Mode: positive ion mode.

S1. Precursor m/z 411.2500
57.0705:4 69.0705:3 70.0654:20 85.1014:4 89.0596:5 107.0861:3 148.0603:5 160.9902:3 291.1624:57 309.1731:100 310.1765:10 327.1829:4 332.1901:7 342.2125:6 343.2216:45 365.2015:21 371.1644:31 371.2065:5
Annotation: By mass alone: 89.0596 C4H9O2+, 70.0654 C4H8N+. Candidate ion formulas, none certain: C21H35N2O6+, score 0.10. Retention 451 s.

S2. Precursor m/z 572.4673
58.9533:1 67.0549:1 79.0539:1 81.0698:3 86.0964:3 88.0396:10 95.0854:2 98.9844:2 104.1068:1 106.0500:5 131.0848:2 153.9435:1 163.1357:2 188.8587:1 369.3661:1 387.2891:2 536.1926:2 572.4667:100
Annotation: Candidate ion formulas, none certain: C36H62NO4+, score 0.76. Under C36H62NO4+: assigned ions: 387.2891 C25H39O3+, 131.0848 C10H11+, 95.0854 C7H11+, 81.0698 C6H9+, 79.0539 C6H7+, 67.0549 C5H7+. Retention 420 s.

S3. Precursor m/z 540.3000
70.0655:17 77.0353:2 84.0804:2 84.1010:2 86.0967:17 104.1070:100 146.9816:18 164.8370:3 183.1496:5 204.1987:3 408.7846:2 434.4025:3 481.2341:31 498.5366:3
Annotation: By mass alone: 104.1070 C5H14NO+, 86.0967 C5H12N+, 70.0655 C4H8N+. Retention 395 s.

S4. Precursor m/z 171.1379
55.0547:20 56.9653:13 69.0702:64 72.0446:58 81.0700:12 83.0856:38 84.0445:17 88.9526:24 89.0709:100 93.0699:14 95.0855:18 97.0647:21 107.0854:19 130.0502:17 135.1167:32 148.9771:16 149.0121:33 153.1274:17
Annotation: C10H19O2+; most likely C10H18O2 as [M+H]+. No structure assigned. Retention 434 s.

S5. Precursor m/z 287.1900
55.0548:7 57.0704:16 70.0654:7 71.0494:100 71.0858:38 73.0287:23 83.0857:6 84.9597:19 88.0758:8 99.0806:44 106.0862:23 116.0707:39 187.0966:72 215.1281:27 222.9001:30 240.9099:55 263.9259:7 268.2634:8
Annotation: By mass alone: 99.0806 C6H11O+, 88.0758 C4H10NO+, 83.0857 C6H11+, 73.0287 C3H5O2+, 71.0858 C5H11+, 71.0494 C4H7O+, 70.0654 C4H8N+, 57.0704 C4H9+, 55.0548 C4H7+. Retention 357 s.

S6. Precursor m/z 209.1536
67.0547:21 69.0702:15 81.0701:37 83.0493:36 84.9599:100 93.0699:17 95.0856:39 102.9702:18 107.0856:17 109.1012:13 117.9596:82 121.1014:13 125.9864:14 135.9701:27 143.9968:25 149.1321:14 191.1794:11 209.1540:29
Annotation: Ion formula C13H21O2+; adduct and structure open. Retention 427 s.

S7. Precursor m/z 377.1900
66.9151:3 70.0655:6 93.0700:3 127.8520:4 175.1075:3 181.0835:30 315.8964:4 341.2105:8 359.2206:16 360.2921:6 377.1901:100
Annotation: By mass alone: 93.0700 C7H9+, 70.0655 C4H8N+. Retention 372 s.

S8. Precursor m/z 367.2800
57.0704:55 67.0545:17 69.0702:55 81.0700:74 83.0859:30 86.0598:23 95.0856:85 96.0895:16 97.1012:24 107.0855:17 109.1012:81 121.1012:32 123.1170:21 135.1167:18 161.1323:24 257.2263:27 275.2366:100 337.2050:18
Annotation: By mass alone: 161.1323 C12H17+, 135.1167 C10H15+, 123.1170 C9H15+, 121.1012 C9H13+, 109.1012 C8H13+, 107.0855 C8H11+, 97.1012 C7H13+, 95.0856 C7H11+, 86.0598 C4H8NO+, 83.0859 C6H11+, 81.0700 C6H9+, 69.0702 C5H9+, 67.0545 C5H7+, 57.0704 C4H9+. Retention 478 s.

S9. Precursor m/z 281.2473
55.0547:23[C4H7+] 57.0703:45[C4H9+] 67.0545:33[C5H7+] 69.0701:50[C5H9+] 71.0858:41[C5H11+] 81.0700:67[C6H9+] 83.0856:50[C6H11+] 85.1013:18[C6H13+] 93.0700:20[C7H9+] 95.0855:76[C7H11+] 97.1012:48[C7H13+] 107.0855:18[C8H11+] 109.1012:39[C8H13+] 123.1169:24[C9H15+] 167.1428:24[C11H19O+] 235.1692:100 245.2261:21[C18H29+ loss of 2 H2O] 263.1640:99
Annotation: Ion formula C18H33O2+; adduct and structure open. Retention 412 s.

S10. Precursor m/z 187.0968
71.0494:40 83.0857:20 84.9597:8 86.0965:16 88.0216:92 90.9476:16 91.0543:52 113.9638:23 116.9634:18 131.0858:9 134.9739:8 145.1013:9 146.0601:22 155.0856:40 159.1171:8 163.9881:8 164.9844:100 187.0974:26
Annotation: By mass alone: 83.0857 C6H11+, 71.0494 C4H7O+. Retention 357 s.

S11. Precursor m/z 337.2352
55.0548:2[C4H7+] 57.0340:3[C3H5O+] 67.0546:6[C5H7+] 69.0702:5[C5H9+] 81.0701:10[C6H9+] 83.0857:4[C6H11+] 93.0700:2[C7H9+] 95.0856:10[C7H11+] 97.1012:3[C7H13+] 107.0855:2[C8H11+] 109.1012:6[C8H13+] 121.1013:2[C9H13+] 123.1168:4[C9H15+] 135.1168:2[C10H15+] 182.0812:3 196.1122:5 263.2368:3[C18H31O+ loss of H3NaO3] 337.2354:100[C18H34NaO4+ (precursor)]
Annotation: Tentative composition C18H34NaO4+. Retention 427 s.

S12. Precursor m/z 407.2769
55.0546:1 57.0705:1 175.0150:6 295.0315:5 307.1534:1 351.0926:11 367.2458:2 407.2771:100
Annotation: By mass alone: 57.0705 C4H9+, 55.0546 C4H7+. Retention 429 s.

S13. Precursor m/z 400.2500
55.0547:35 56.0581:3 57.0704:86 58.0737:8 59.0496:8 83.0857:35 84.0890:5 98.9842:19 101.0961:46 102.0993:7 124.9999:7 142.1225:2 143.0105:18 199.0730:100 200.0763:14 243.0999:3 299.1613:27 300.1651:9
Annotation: By mass alone: 101.0961 C6H13O+, 83.0857 C6H11+, 59.0496 C3H7O+, 57.0704 C4H9+, 55.0547 C4H7+. Retention 444 s.

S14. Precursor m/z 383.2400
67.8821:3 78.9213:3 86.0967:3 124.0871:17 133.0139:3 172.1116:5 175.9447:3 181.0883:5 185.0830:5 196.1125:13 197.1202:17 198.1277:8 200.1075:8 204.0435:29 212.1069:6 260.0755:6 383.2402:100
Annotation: By mass alone: 172.1116 C12H14N+, 124.0871 C6H10N3+, 86.0967 C5H12N+. Retention 392 s.

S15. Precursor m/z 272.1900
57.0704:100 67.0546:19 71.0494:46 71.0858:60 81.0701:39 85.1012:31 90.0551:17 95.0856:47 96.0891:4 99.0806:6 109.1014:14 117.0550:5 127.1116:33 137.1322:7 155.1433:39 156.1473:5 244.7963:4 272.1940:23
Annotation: By mass alone: 137.1322 C10H17+, 109.1014 C8H13+, 95.0856 C7H11+, 85.1012 C6H13+, 81.0701 C6H9+, 71.0858 C5H11+, 71.0494 C4H7O+, 67.0546 C5H7+, 57.0704 C4H9+. Retention 422 s.

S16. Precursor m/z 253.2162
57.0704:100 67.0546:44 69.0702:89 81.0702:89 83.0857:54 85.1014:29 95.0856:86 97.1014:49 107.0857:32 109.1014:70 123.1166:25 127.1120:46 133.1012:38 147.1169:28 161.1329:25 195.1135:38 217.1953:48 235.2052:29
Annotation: Precursor loses H2O to 235.2052, 2 H2O to 217.1953. By mass alone: 127.1120 C8H15O+, 123.1166 C9H15+, 109.1014 C8H13+, 107.0857 C8H11+, 97.1014 C7H13+, 95.0856 C7H11+, 85.1014 C6H13+, 83.0857 C6H11+, 81.0702 C6H9+, 69.0702 C5H9+, 67.0546 C5H7+, 57.0704 C4H9+. Retention 373 s.

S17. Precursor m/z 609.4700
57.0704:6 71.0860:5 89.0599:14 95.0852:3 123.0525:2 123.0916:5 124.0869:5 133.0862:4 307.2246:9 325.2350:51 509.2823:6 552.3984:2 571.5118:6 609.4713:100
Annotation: By mass alone: 133.0862 C6H13O3+, 124.0869 C6H10N3+, 123.0916 C7H11N2+, 95.0852 C7H11+, 89.0599 C4H9O2+, 71.0860 C5H11+, 57.0704 C4H9+. Retention 493 s.

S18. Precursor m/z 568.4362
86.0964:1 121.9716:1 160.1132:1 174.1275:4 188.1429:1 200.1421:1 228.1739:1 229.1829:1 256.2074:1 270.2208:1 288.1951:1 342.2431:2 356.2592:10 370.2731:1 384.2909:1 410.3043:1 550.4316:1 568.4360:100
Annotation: Candidate ion formulas, none certain: C36H58NO4+, score 0.89. Under C36H58NO4+: fragments: 410.3043 C27H40NO2+, 384.2909 C25H38NO2+, 370.2731 C24H36NO2+, 356.2592 C23H34NO2+, 342.2431 C22H32NO2+, 288.1951 C18H26NO2+, 270.2208 C19H28N+, 228.1739 C16H22N+, 188.1429 C13H18N+, 174.1275 C12H16N+, 86.0964 C5H12N+. Retention 405 s.

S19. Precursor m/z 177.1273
58.0656:16 79.0544:30[C6H7+ loss of C6H10O] 81.0701:15[C6H9+ loss of C6H8O] 88.0216:48 91.0543:14[C7H7+ loss of C5H10O] 93.0700:55[C7H9+ loss of C5H8O] 95.0855:16[C7H11+ loss of C5H6O] 107.0854:32[C8H11+ loss of C4H6O] 119.0493:61[C8H7O+ loss of C4H10] 121.1012:60[C9H13+ loss of C3H4O] 135.1167:39[C10H15+ loss of C2H2O] 135.9264:18 136.0867:30 149.1331:12[C11H17+ loss of CO] 150.1028:12 153.9372:67 159.1156:11 177.1275:100[C12H17O+ (precursor)]
Annotation: Ion formula C12H17O+; adduct and structure open. Retention 386 s.

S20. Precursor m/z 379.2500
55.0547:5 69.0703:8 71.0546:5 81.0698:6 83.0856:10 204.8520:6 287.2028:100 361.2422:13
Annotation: By mass alone: 83.0856 C6H11+, 81.0698 C6H9+, 69.0703 C5H9+. Candidate ion formulas, none certain: C19H39O5S+, score 0.09. Retention 368 s.

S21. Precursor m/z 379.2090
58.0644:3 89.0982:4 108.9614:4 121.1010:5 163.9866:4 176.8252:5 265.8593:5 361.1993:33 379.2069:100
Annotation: Precursor loses H2O to 361.1993. By mass alone: 121.1010 C9H13+. Retention 364 s.

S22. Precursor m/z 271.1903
57.0340:22[C3H5O+] 57.0704:38[C4H9+] 67.0547:14[C5H7+] 71.0859:61[C5H11+] 72.0810:4 81.0701:39[C6H9+] 85.1014:37[C6H13+] 95.0855:38[C7H11+] 117.0547:100[C5H9O3+] 130.0653:3 137.1327:12[C10H17+] 146.0963:7 155.1431:51[C10H19O+] 228.1376:11 242.1543:12 242.1904:4 243.1559:4 271.1905:34[C15H27O4+ (precursor)]
Annotation: Tentative composition C15H27O4+. Retention 381 s.

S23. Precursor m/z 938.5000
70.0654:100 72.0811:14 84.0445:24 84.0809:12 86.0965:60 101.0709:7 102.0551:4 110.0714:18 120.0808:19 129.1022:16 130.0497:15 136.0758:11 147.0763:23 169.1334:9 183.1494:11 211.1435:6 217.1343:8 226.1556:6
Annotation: By mass alone: 169.1334 C9H17N2O+, 147.0763 C5H11N2O3+, 136.0758 C8H10NO+, 130.0497 C5H8NO3+, 129.1022 C6H13N2O+, 120.0808 C8H10N+, 110.0714 C5H8N3+, 101.0709 C4H9N2O+, 86.0965 C5H12N+, 84.0809 C5H10N+, 84.0445 C4H6NO+, 72.0811 C4H10N+, 70.0654 C4H8N+. Retention 341 s.

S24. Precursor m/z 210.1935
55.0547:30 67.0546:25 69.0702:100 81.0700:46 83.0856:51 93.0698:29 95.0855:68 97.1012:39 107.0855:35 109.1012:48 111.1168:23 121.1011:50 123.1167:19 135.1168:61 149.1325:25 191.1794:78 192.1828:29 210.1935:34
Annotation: Tentatively the lipid FA 14:1 (C14H26O2, [M+H-H2O]+). The selected precursor is its M+1 isotope peak. Retention 403 s.

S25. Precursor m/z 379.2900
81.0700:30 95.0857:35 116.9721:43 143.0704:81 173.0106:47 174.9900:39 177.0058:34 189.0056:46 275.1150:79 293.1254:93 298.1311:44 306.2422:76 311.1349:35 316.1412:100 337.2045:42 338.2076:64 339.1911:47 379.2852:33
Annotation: By mass alone: 143.0704 C7H11O3+, 95.0857 C7H11+, 81.0700 C6H9+. Retention 451 s.

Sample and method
Organism or sample type: Escherichia coli
Mass spectrometer: Q Exactive
Preparation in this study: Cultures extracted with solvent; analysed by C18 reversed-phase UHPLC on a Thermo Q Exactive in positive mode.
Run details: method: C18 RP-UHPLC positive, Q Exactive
Title: cheese cultures - Jan 2018
Keywords: cheese, bacteria, fungi, untargeted
